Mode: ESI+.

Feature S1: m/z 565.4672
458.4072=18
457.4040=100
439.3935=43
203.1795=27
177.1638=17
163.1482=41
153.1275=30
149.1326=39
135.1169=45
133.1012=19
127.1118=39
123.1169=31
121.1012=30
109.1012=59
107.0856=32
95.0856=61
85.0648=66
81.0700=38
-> By mass alone: 163.1482 C12H19+, 153.1275 C10H17O+, 149.1326 C11H17+, 127.1118 C8H15O+, 109.1012 C8H13+, 107.0856 C8H11+, 95.0856 C7H11+, 85.0648 C5H9O+, 81.0700 C6H9+. No formula scored well. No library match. Retention 3.9 min.

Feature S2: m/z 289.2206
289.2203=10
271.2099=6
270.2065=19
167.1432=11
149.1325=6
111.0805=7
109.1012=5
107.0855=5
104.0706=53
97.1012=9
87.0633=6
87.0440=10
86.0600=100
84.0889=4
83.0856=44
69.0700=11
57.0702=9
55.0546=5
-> By mass alone: 97.1012 C7H13+, 87.0440 C4H7O2+, 86.0600 C4H8NO+, 83.0856 C6H11+, 69.0700 C5H9+, 57.0702 C4H9+. No formula scored well. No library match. Retention 3.9 min.

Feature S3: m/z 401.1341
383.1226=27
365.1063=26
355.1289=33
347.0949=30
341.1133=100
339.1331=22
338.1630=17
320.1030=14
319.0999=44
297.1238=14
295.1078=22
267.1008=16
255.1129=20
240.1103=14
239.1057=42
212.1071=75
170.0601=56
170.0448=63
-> Likely formula C20H20N2O7 ([M+H]+, ion C20H21N2O7+). (p = 0.89). Retention 3.9 min.
Annotated peaks: 170.0448 = C7H8NO4+; 170.0601 = C11H8NO+; 212.1071 = C14H14NO+; 255.1129 = C15H15N2O2+; 267.1008 = C17H15O3+; 295.1078 = C17H15N2O3+; 297.1238 = C17H17N2O3+; 339.1331 = C19H19N2O4+ (loss of CH2O3); 341.1133 = C18H17N2O5+ (loss of C2H4O2); 355.1289 = C19H19N2O5+ (loss of CH2O2); 383.1226 = C20H19N2O6+ (loss of H2O)
Candidates for C20H20N2O7 [M+H]+, with the chance of each: 2-demethylsperadine F, CC(=O)C1(O)C(=O)N2C(C)(C)C3Cc4cccc5c4C4(OC1(O)C2(O)C34)C(=O)N5 (6%); Chrundudine H, CC1(O)OC23C(=O)OC45C(=O)Nc6cccc(c64)CC(C52)C(C)(C)N3C(=O)C1O (6%); something else (88%)

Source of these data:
Organism or sample type: Alternaria
Acquired on: Q Exactive
Study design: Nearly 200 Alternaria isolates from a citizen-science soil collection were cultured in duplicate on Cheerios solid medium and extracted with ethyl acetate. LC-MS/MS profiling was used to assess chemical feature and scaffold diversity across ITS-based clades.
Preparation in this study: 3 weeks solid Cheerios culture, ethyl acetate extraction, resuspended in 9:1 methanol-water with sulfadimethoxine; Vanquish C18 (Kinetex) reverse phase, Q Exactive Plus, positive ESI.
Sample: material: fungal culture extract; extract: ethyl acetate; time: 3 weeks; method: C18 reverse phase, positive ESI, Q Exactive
Dataset: Chemical and Genetic Fungal Diversity
Accession: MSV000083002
